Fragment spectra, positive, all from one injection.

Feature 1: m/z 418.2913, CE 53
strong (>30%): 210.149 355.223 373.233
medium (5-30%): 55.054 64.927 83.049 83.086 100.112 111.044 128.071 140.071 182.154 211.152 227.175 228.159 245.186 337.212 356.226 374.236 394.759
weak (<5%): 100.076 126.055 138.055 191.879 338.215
Mass differences fit C2H7N to 373.233. Formula candidates: C20H40N3O6+ (score 0.64, explains 81%). The first would be C20H39N3O6 as [M+H]+. If C20H40N3O6+: main product ions: 373.233 C18H33N2O6+, 355.223 C18H31N2O5+, 337.212 C18H29N2O4+, 245.186 C12H25N2O3+, 228.159 C12H22NO3+, 227.175 C12H23N2O2+, 210.149 C12H20NO2+, 182.154 C11H20NO+, 140.071 C7H10NO2+, 128.071 C6H10NO2+, 111.044 C6H7O2+, 100.112 C6H14N+, 83.086 C6H11+, 83.049 C5H7O+, 55.054 C4H7+. It comes off at 16.7 min.

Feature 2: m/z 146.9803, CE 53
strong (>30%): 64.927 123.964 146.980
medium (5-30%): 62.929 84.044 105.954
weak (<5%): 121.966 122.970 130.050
Reads as inorganic or metal-containing ion. It comes off at 16.8 min.

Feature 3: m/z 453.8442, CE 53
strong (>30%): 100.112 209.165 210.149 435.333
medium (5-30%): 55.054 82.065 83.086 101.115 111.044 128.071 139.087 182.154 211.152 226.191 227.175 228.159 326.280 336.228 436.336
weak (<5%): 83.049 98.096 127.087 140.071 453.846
Small ions: 139.087 C7H11N2O+, 128.071 C6H10NO2+, 111.044 C6H7O2+, 100.112 C6H14N+, 83.086 C6H11+, 82.065 C5H8N+, 55.054 C4H7+. The spectrum may be mixed. It comes off at 16.7 min.

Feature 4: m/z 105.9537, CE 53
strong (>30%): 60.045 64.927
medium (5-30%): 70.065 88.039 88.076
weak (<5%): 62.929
Unknown. It comes off at 16.8 min.

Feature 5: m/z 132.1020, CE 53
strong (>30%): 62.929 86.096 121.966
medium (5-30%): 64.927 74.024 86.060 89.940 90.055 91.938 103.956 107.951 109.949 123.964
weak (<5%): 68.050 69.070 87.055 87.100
Likely formula C6H13NO2 ([M+H]+, ion C6H14NO2+). Much of the strong signal is not assigned to this ion. It comes off at 16.7 min.

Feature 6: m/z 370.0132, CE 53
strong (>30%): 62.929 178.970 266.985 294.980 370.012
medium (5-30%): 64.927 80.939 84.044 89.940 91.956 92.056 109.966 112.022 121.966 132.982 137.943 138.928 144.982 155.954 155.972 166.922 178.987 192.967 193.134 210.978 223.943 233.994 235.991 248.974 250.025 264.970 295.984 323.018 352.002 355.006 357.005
Reads as inorganic or metal-containing ion. It comes off at 16.8 min.

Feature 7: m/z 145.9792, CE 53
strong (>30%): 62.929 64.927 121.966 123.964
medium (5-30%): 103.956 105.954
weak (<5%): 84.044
Reads as inorganic or metal-containing ion. The spectrum may be mixed. It comes off at 16.8 min.

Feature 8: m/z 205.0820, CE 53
strong (>30%): 84.045 [C4H6NO+] 102.055 [C4H8NO2+] 130.050 [C5H8NO3+ (C2H5NO2 lost)] 148.061 [C5H10NO4+ (C2H3NO lost)] 170.045 [C7H8NO4+ (H2O + NH3 lost)]
medium (5-30%): 56.050 [C3H6N+] 68.049 [C4H6N+] 80.931 84.081 [C5H10N+] 85.048 96.045 [C5H6NO+] 121.958 123.955 138.055 141.066 [C6H9N2O2+ (CH2O2 + H2O lost)] 144.982 146.060 146.981 149.023 159.076 [C6H11N2O3+ (CH2O2 lost)] 164.981 187.072 [C7H11N2O4+ (H2O lost)] 188.072 205.082 [C7H13N2O5+ precursor]
weak (<5%): 62.929 85.028 [C4H5O2+] 91.054 92.057 121.966 123.080 124.039 [C6H6NO2+ (CH7NO3 lost)] 131.053 138.985 142.050 [C6H8NO3+ (CH5NO2 lost)] 149.065 162.985
[M+H]+ of C7H12N2O5; probably glycyl-glutamate, NCC(=O)NC(CCC(=O)O)C(=O)O or a near isomer. It comes off at 16.7 min.
Candidates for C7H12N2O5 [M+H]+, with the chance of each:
- glycyl-glutamate, NCC(=O)NC(CCC(=O)O)C(=O)O: 0.72
- other: 0.28

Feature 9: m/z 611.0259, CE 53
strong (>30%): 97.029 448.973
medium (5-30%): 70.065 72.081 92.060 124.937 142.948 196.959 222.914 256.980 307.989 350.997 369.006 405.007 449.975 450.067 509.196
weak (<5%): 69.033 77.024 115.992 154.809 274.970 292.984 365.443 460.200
Mass differences fit C6H10O5 to 448.973. Small ions: 97.029 C5H5O2+, 72.081 C4H10N+, 70.065 C4H8N+. It comes off at 16.8 min.

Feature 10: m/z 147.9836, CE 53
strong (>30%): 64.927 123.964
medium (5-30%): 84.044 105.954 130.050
Reads as inorganic or metal-containing ion. It comes off at 16.8 min.

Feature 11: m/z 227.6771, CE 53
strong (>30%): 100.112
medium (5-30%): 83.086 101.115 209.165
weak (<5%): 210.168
Unassigned. The spectrum may be mixed. It comes off at 16.7 min.

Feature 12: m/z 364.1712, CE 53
strong (>30%): 62.929 84.044 [C4H6NO+] 148.060 [C5H10NO4+]
medium (5-30%): 56.050 [C3H6N+] 64.927 92.061 98.060 [C5H8NO+] 100.112 [C6H14N+] 102.055 [C4H8NO2+] 116.071 [C5H10NO2+] 130.050 [C5H8NO3+] 137.071 [C7H9N2O+] 144.066 [C6H10NO3+] 152.057 162.076 [C6H12NO4+] 172.060 [C7H10NO4+] 187.883 189.881 210.899 212.898 219.900 221.897 233.914 235.912 276.816 278.814 299.832 301.829 303.862 305.860 317.797 319.114 [C12H19N2O8+ (C2H7N lost)] 319.795 324.845 326.878 328.877
Tentative composition C14H26N3O8+. The spectrum may be mixed. It comes off at 16.7 min.

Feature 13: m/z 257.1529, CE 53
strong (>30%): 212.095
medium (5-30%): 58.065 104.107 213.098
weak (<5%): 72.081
Mass differences fit C2H7N to 212.095. Small ions: 104.107 C5H14NO+, 58.065 C3H8N+. It comes off at 16.8 min.

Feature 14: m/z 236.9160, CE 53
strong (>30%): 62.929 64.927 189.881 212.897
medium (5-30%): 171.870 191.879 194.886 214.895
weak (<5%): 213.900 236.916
Reads as inorganic or metal-containing ion. It comes off at 16.7 min.

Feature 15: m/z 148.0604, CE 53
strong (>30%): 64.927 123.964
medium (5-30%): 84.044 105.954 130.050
Ion formula C5H10NO4+; adduct and structure open. Possibly formed in the source. Much of the strong signal is not assigned to this ion. The spectrum may be mixed. It comes off at 16.7 min.

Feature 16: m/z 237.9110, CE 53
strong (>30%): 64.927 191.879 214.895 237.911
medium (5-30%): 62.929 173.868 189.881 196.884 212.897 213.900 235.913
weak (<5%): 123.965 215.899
Reads as inorganic or metal-containing ion. It comes off at 16.8 min.

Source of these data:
Instrument: Thermo Q Exactive Orbitrap
Run type: pooled QC
Method: MS/MS positive mode
Run details: material: Cultured cells; chromatography: HILIC; SeQuant ZIC-pHILIC (150 x 4.2 mm, 5 um)
Project: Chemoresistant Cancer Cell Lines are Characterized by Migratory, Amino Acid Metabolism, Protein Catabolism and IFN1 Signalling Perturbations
